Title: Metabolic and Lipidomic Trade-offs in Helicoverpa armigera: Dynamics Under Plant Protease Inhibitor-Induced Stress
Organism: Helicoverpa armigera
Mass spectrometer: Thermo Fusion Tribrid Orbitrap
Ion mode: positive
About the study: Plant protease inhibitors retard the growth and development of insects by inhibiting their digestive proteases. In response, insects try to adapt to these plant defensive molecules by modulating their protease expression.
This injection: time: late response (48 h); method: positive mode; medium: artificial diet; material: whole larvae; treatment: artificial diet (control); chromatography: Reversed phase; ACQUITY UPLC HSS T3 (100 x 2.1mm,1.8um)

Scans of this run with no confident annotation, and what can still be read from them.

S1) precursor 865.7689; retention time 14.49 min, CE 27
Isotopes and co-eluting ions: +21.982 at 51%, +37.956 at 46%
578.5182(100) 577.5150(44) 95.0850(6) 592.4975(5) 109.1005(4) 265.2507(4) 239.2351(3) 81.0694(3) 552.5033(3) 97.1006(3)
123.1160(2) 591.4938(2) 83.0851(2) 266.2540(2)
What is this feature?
Ion formula probably C53H102NO7+.

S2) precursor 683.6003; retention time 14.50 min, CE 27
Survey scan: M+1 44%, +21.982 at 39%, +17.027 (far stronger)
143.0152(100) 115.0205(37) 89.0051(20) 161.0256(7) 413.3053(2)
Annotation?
Likely formula C42H82O4S ([M+H]+, ion C42H83O4S+). (p = 0.76).
Assigned peaks: 89.0051 C3H5OS+; 115.0205 C5H7OS+; 143.0152 C6H7O2S+; 161.0256 C6H9O3S+
Structure candidates for C42H82O4S [M+H]+, most likely first: octadecyl 3-(3-octadecoxy-3-oxopropyl)sulfanylpropanoate, CCCCCCCCCCCCCCCCCCOC(=O)CCSCCC(=O)OCCCCCCCCCCCCCCCCCC 0.45; CC(C)CCCCCCCCCCCCCCCOC(=O)CCSCCC(=O)OCCCCCCCCCCCCCCCC(C)C 0.04; none of these 0.51

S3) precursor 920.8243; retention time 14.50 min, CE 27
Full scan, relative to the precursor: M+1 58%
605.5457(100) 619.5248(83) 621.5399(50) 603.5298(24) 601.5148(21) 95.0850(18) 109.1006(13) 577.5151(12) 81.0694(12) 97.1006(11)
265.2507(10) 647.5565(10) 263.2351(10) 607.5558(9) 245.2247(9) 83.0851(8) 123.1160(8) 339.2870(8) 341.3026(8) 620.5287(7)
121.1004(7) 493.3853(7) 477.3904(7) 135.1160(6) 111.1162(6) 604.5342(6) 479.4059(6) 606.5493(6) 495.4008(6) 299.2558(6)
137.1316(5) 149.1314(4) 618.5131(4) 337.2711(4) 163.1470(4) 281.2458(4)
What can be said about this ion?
Ion formula probably C57H110NO7+.
Assigned peaks: 81.0694 C6H9+; 83.0851 C6H11+; 95.0850 C7H11+; 97.1006 C7H13+; 109.1006 C8H13+; 111.1162 C8H15+; 121.1004 C9H13+; 123.1160 C9H15+; 135.1160 C10H15+; 137.1316 C10H17+; 149.1314 C11H17+; 245.2247 C18H29+; 263.2351 C18H31O+; 265.2507 C18H33O+; 299.2558 C18H35O3+; 339.2870 C21H39O3+; 341.3026 C21H41O3+; 477.3904 C30H53O4+; 479.4059 C30H55O4+; 493.3853 C30H53O5+; 495.4008 C30H55O5+; 577.5151 C37H69O4+; 603.5298 C39H71O4+; 605.5457 C39H73O4+; 619.5248 C39H71O5+; 621.5399 C39H73O5+; 647.5565 C41H75O5+

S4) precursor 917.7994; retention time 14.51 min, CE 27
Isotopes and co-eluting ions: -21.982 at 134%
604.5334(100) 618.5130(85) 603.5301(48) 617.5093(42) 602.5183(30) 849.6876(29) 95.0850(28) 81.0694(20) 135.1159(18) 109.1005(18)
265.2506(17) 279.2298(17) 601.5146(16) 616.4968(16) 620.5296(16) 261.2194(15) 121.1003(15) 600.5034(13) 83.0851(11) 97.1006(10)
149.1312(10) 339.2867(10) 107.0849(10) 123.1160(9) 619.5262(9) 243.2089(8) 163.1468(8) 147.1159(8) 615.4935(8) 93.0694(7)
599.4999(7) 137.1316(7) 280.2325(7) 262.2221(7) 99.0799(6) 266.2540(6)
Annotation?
Ion formula probably C57H106NO7+.

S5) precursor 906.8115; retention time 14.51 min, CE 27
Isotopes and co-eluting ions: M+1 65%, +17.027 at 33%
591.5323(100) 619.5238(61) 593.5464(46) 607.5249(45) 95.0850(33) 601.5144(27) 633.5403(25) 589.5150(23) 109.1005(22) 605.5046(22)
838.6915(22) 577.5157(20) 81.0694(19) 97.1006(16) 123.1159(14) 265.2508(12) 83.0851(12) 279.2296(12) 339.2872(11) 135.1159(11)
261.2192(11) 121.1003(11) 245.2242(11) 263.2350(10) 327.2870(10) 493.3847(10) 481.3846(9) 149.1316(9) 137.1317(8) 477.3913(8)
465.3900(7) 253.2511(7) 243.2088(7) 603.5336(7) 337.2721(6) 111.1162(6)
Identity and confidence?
Ion formula probably C56H108NO7+.
Assigned peaks: 81.0694 C6H9+; 83.0851 C6H11+; 95.0850 C7H11+; 97.1006 C7H13+; 109.1005 C8H13+; 111.1162 C8H15+; 121.1003 C9H13+; 123.1159 C9H15+; 135.1159 C10H15+; 137.1317 C10H17+; 149.1316 C11H17+; 243.2088 C18H27+; 245.2242 C18H29+; 253.2511 C17H33O+; 261.2192 C18H29O+; 263.2350 C18H31O+; 265.2508 C18H33O+; 279.2296 C18H31O2+; 327.2870 C20H39O3+; 337.2721 C21H37O3+; 339.2872 C21H39O3+; 465.3900 C29H53O4+; 477.3913 C30H53O4+; 481.3846 C29H53O5+; 493.3847 C30H53O5+; 577.5157 C37H69O4+; 589.5150 C38H69O4+; 591.5323 C38H71O4+; 593.5464 C38H73O4+; 603.5336 C39H71O4+; 607.5249 C38H71O5+; 619.5238 C39H71O5+; 633.5403 C40H73O5+

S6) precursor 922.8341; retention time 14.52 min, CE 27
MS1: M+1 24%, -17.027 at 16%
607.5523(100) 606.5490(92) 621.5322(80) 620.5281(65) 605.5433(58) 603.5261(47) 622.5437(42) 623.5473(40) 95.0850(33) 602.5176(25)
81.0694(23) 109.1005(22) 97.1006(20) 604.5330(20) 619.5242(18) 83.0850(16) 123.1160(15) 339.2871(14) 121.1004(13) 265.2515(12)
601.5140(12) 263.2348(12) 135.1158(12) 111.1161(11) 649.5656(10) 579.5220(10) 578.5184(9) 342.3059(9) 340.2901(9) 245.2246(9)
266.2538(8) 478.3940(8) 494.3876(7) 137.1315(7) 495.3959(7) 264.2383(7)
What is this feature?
Ion formula C57H110NO7+; adduct and structure open. Likely class: Glycerolipids. The selected precursor is its M+2 isotope peak. (p = 0.97)

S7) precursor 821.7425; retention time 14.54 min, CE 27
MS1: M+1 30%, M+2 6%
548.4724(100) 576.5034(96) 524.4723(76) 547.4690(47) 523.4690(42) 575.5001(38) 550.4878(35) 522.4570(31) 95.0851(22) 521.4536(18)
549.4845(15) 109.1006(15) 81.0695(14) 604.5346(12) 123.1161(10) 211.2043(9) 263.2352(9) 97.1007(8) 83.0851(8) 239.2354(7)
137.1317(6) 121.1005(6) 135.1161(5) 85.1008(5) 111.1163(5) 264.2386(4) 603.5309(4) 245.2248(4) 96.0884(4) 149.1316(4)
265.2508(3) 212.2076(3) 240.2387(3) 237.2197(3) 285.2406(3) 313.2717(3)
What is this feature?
Ion formula probably C51H98NO6+.

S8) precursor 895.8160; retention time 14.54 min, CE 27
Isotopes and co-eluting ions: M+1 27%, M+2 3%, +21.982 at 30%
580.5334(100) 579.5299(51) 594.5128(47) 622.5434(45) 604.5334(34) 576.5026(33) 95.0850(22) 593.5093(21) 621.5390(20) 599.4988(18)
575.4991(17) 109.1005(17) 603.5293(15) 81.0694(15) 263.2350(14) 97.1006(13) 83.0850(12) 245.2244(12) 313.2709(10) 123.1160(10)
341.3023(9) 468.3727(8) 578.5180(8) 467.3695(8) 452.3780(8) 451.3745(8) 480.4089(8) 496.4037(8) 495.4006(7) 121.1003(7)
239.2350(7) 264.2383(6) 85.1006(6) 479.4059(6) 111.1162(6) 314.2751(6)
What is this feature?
Ion formula C55H108NO7+; adduct and structure open. The selected precursor is its M+1 isotope peak.
